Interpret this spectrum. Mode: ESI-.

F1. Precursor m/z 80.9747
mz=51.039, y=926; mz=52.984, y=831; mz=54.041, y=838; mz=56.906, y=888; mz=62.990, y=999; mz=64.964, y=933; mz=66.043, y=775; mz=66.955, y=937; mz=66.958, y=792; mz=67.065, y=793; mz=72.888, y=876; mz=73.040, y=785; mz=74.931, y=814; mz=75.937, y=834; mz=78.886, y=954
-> Likely inorganic or metal-containing ion. (p = 0.65). RT = 593 s CE 35.

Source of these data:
Species: Vibrio cholerae
Mass spectrometer: Thermo Fusion Orbitrap
This injection: strain: N16961 background; material: bacterial cells; method: rp neg; factor: mutanat; sample source: Bacterial origin
Project: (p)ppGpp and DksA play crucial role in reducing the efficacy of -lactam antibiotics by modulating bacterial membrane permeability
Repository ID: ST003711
